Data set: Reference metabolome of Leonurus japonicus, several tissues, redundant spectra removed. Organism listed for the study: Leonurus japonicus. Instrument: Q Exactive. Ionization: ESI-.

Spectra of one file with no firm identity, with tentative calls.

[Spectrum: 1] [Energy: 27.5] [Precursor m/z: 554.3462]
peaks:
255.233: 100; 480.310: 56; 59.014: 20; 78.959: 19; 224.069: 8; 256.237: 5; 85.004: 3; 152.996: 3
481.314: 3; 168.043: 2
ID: Probably LPC 16:0, C24H50NO7P, as [M+CH3COO]-. Estimated probability 0.76.
Peaks:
  59.014 C2H3O2-
  78.959 O3P-
  224.069 C7H15NO5P-
  255.233 C16H31O2-
  480.310 C23H47NO7P- (C3H6O2 lost)

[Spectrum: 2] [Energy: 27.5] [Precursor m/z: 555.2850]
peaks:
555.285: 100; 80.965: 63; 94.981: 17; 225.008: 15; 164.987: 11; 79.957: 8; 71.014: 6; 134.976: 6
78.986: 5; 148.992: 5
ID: Tentatively the lipid SQMG 16:0 (C25H48O11S, [M-H]-). Estimated probability 0.62.
Peaks:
  71.014 C3H3O2-
  78.986 CH3O2S-
  80.965 HO3S-
  94.981 CH3O3S-
  134.976 C3H3O4S-
  148.992 C4H5O4S-
  164.987 C4H5O5S-
  225.008 C6H9O7S-
  555.285 C25H47O11S- precursor

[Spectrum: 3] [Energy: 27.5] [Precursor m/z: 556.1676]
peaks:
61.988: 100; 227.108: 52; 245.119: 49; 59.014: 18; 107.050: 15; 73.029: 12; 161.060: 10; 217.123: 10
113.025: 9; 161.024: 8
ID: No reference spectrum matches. No confident formula. Fragments with one fitting formula: 113.025 C5H5O3-, 107.050 C7H7O-, 73.029 C3H5O2-, 59.014 C2H3O2-.

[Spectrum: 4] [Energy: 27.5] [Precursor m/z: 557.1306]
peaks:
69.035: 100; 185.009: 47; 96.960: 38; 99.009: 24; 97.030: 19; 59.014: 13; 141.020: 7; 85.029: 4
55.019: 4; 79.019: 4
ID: Best ion formula, uncertain: C27H25O13-. Estimated probability 0.51.
Peaks:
  59.014 C2H3O2-
  69.035 C4H5O-
  85.029 C4H5O2-
  97.030 C5H5O2-
  99.009 C4H3O3-
  141.020 C6H5O4-
  185.009 C7H5O6-

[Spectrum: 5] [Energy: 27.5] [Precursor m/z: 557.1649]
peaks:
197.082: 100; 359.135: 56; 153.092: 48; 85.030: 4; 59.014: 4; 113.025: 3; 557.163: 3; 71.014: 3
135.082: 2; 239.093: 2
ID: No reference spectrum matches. Ranked ion formulas (unconfirmed): C28H29O12- (score 0.22, explains 95%).

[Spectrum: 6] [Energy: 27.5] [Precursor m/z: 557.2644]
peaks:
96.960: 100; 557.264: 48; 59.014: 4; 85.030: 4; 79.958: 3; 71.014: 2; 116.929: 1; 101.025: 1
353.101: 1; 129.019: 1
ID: Ion C24H45O12S-, likely [M-H]- of C24H46O12S; structure open. Estimated probability 0.82.
Peaks:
  59.014 C2H3O2-
  85.030 C4H5O2-
  96.960 HO4S-
  557.264 C24H45O12S- precursor
Structure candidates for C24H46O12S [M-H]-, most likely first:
  CCCCCCCCCCCCCCC(=O)OCC(O)COC1OC(CO)C(O)C(OS(=O)(=O)O)C1O (in silico) (11%)
  CCCCCCCCCCCCCOCC(COC1OC(CO)C(O)C(OS(=O)(=O)O)C1O)OC(C)=O (8%)
  CCCCCCCCCCCCOCC(COC1OC(CO)C(O)C(OS(=O)(=O)O)C1O)OC(=O)CC (5%)
  CCCCCCCCOCC(COC1OC(CO)C(O)C(OS(=O)(=O)O)C1O)OC(=O)CCCCCC (5%)
  CCCCCCCCCCCOCC(COC1OC(CO)C(O)C(OS(=O)(=O)O)C1O)OC(=O)CCC (4%)
  other (67%)

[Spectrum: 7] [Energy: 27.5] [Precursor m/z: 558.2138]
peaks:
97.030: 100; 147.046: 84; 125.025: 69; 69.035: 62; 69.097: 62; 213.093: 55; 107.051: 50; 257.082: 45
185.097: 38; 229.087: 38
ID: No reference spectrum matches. Ranked ion formulas (unconfirmed): C32H32NO8- (score 0.87, explains 87%). The first would be C32H33NO8 as [M-H]-. Assuming C32H32NO8-: fragments: 257.082 C15H13O4-, 229.087 C14H13O3-, 213.093 C14H13O2-, 185.097 C13H13O-, 147.046 C9H7O2-, 125.025 C6H5O3-, 107.051 C7H7O-, 97.030 C5H5O2-, 69.035 C4H5O-.

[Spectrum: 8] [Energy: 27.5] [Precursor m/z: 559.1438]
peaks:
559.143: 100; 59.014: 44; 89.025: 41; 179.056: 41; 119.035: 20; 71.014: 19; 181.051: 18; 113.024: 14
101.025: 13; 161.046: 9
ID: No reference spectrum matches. Ranked ion formulas (unconfirmed): C20H32O16P- (score 0.61, explains 96%). Assuming C20H32O16P-: fragment formulas: 181.051 C9H9O4-, 179.056 C6H11O6-, 161.046 C6H9O5-, 119.035 C4H7O4-, 113.024 C5H5O3-, 101.025 C4H5O3-, 89.025 C3H5O3-, 71.014 C3H3O2-, 59.014 C2H3O2-.

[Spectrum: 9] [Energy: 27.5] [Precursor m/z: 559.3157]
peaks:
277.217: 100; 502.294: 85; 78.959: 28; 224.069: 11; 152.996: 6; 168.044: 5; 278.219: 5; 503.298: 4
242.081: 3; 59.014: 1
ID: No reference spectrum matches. Ranked ion formulas (unconfirmed): C27H48N2O8P- (score 0.76, explains 82%). The first would be C27H49N2O8P as [M-H]-. Assuming C27H48N2O8P-: fragments: 502.294 C25H45NO7P-, 277.217 C18H29O2-, 224.069 C7H15NO5P-, 168.044 C4H11NO4P-, 152.996 C3H6O5P-, 78.959 O3P-.

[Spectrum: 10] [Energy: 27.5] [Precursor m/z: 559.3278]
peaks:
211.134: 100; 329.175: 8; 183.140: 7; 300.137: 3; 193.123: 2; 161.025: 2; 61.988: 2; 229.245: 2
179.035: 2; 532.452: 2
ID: Best ion formula, uncertain: C32H47O8-. Estimated probability 0.73.
Peaks:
  183.140 C11H19O2-
  211.134 C12H19O3-
  329.175 C20H25O4-

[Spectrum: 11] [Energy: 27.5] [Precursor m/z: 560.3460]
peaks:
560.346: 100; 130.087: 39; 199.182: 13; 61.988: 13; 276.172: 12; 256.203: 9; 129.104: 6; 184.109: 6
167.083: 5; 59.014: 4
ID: Best ion formula, uncertain: C29H46N5O6-. Estimated probability 0.84.
Peaks:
  59.014 C2H3O2-
  129.104 C6H13N2O-
  130.087 C6H12NO2-
  167.083 C8H11N2O2-
  184.109 C8H14N3O2-
  199.182 C11H23N2O-
  256.203 C13H26N3O2-
  276.172 C15H22N3O2-
  560.346 C29H46N5O6- precursor

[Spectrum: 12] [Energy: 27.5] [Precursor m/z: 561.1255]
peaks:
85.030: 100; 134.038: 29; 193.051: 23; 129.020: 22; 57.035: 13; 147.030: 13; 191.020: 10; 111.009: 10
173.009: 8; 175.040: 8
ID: Tentatively COc1cc(C=CC(=O)OC(C(=O)O)C(O)C(OC(=O)C=Cc2ccc(O)c(OC)c2)C(O)C(=O)O)ccc1O or a related isomer (C26H26O14, [M-H]-). Estimated probability 0.51.
Peaks:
  57.035 C3H5O-
  85.030 C4H5O2-
  111.009 C5H3O3-
  129.020 C5H5O4-
  134.038 C8H6O2-•
  147.030 C5H7O5-
  173.009 C6H5O6-
  175.040 C10H7O3-
  191.020 C6H7O7-
  193.051 C10H9O4-

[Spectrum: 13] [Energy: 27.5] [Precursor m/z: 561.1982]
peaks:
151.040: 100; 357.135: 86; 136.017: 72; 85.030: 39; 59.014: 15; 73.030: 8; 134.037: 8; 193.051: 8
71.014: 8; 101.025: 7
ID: Ion C28H33O12-, likely [M-H]- of C28H34O12; structure open. Class: Lignan glycosides. Estimated probability 0.97.
Peaks:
  59.014 C2H3O2-
  71.014 C3H3O2-
  73.030 C3H5O2-
  85.030 C4H5O2-
  101.025 C4H5O3-
  136.017 C7H4O3-•
  151.040 C8H7O3-
  193.051 C10H9O4-
  357.135 C20H21O6-
Structure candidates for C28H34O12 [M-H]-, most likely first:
  COc1cc(C2OCC3C(c4ccc(OC5OC(COC(C)=O)C(O)C(O)C5O)c(OC)c4)OCC23)ccc1O (in silico) (7%)
  COc1cc(C2OCC3C(c4ccc(OC5OC(CO)C(O)C(O)C5OC(C)=O)c(OC)c4)OCC23)ccc1O (in silico) (3%)
  other (90%)

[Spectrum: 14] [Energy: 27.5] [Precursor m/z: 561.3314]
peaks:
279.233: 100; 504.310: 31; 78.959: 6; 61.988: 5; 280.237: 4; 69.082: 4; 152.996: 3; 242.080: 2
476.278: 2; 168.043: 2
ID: Best ion formula, uncertain: C27H50N2O8P-. Estimated probability 0.50.
Peaks:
  78.959 O3P-
  279.233 C18H31O2-
  504.310 C25H47NO7P- (C2H3NO lost)
Structure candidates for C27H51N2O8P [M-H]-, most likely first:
  CCCCCC=CCC=CCCCCCCCC(=O)OCC(COP(=O)(O)OCCN(C)C)OC(=O)NC (in silico) (13%)
  other (87%)

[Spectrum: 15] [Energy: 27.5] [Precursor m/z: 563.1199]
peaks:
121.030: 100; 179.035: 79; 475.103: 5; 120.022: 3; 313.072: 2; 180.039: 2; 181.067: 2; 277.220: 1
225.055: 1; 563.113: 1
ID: Ion C29H23O12-, likely [M-H]- of C29H24O12; structure open. Estimated probability 0.76.
Peaks:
  121.030 C7H5O2-
  179.035 C9H7O4-
  475.103 C26H19O9- (C3H4O3 lost)

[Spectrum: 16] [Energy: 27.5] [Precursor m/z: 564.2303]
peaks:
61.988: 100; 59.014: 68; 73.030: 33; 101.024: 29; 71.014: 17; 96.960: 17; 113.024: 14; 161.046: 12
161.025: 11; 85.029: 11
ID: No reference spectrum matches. No confident formula. Fragments with one fitting formula: 161.046 C6H9O5-, 113.024 C5H5O3-, 101.024 C4H5O3-, 85.029 C4H5O2-, 73.030 C3H5O2-, 71.014 C3H3O2-, 59.014 C2H3O2-.

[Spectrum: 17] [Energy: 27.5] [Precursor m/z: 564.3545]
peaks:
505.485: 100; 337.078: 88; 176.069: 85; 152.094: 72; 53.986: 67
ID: Best ion formula, uncertain: C31H50NO8-.

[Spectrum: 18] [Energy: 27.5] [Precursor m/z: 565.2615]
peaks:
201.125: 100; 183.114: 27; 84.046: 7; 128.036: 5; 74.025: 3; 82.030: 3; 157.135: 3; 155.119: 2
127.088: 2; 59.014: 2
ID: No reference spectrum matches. Ranked ion formulas (unconfirmed): C24H41N2O13- (score 0.79, explains 94%). Assuming C24H41N2O13-: fragment formulas: 201.125 C9H17N2O3-, 183.114 C9H15N2O2-, 128.036 C5H6NO3-, 84.046 C4H6NO-.

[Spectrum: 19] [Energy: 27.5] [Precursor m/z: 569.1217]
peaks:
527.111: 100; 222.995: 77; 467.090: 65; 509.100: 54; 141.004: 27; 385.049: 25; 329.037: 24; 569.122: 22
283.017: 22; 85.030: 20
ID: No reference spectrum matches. No confident formula. Precursor loses C2H2O to 527.111, C2H4O2 to 509.100. Fragments with one fitting formula: 85.030 C4H5O2-.

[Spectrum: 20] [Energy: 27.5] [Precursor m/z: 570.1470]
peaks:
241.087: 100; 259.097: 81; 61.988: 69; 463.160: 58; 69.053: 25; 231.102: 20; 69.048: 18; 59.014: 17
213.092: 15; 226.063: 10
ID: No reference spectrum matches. No confident formula. Fragments with one fitting formula: 59.014 C2H3O2-.

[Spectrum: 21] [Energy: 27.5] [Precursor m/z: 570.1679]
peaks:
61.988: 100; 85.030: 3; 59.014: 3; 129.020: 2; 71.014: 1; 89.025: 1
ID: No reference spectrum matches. Ranked ion formulas (unconfirmed): C21H32NO17- (score 0.78, explains 100%); C32H29NO7P- (score 0.18, explains 100%).

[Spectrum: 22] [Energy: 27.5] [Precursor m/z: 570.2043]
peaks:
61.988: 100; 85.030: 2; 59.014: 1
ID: Best ion formula, uncertain: C29H34Cl2N5O3-. Estimated probability 0.56.

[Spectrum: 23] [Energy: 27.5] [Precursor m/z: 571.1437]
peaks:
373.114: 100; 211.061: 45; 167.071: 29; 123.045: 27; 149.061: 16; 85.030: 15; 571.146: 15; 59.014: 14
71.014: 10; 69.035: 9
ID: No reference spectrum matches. No confident formula. Fragments with one fitting formula: 123.045 C7H7O2-, 85.030 C4H5O2-, 71.014 C3H3O2-, 69.035 C4H5O-, 59.014 C2H3O2-.

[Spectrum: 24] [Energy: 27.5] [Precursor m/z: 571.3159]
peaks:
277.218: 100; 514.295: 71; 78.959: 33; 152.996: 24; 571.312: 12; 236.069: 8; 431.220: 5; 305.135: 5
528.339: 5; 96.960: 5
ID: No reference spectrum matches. Ranked ion formulas (unconfirmed): C28H48N2O8P- (score 0.11, explains 80%).

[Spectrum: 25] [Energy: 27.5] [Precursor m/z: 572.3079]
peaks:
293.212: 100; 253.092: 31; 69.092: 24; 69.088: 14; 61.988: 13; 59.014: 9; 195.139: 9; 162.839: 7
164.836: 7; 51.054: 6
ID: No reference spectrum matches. No confident formula. Fragments with one fitting formula: 59.014 C2H3O2-.

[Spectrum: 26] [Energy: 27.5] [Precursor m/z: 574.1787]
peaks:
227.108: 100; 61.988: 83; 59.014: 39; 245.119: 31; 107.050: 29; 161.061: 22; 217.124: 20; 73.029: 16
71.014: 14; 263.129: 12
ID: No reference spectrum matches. Ranked ion formulas (unconfirmed): C24H32NO15- (score 0.80, explains 100%). Assuming C24H32NO15-: assigned ions: 263.129 C15H19O4-, 245.119 C15H17O3-, 227.108 C15H15O2-, 217.124 C14H17O2-, 161.061 C10H9O2-, 107.050 C7H7O-, 73.029 C3H5O2-, 71.014 C3H3O2-, 59.014 C2H3O2-.

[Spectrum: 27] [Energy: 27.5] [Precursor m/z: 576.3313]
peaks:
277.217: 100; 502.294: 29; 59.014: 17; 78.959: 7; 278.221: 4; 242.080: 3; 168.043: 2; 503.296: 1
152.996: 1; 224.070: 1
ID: Ion C28H51NO9P-, likely [M+CH3COO]- of C26H48NO7P; structure open. Estimated probability 0.85.
Peaks:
  59.014 C2H3O2-
  78.959 O3P-
  277.217 C18H29O2-
  502.294 C25H45NO7P- (C3H6O2 lost)

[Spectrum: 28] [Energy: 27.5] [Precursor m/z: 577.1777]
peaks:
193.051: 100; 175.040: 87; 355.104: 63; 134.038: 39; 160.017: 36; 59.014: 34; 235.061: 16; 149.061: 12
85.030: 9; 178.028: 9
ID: Ion C24H33O16-, likely [M+CH3COO]- of C22H30O14; structure open. Estimated probability 0.96.
Peaks:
  59.014 C2H3O2-
  85.030 C4H5O2-
  134.038 C8H6O2-•
  149.061 C9H9O2-
  175.040 C10H7O3-
  193.051 C10H9O4-
  235.061 C12H11O5-
  355.104 C16H19O9-
Structure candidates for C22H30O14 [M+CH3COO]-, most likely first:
  Arillatose B, COc1cc(C=CC(=O)OCC2OC(OC3(CO)OC(CO)C(O)C3O)C(O)C(O)C2O)ccc1O (15%)
  other (85%)

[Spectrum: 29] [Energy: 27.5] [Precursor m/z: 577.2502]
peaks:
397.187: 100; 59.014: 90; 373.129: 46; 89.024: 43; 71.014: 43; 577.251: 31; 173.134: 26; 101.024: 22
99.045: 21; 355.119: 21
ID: Best ion formula, uncertain: C26H41O14-. Estimated probability 0.71.
Peaks:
  59.014 C2H3O2-
  71.014 C3H3O2-
  89.024 C3H5O3-
  99.045 C5H7O2-
  101.024 C4H5O3-
  173.134 C13H17-
  397.187 C20H29O8-
  577.251 C26H41O14- precursor

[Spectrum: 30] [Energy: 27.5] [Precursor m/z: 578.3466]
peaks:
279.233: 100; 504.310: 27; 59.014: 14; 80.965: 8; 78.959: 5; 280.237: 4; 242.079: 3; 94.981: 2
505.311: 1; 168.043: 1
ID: Tentatively the lipid LPC 18:2 (C26H50NO7P, [M+CH3COO]-). Estimated probability 0.50.
Peaks:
  59.014 C2H3O2-
  78.959 O3P-
  279.233 C18H31O2-
  504.310 C25H47NO7P- (C3H6O2 lost)
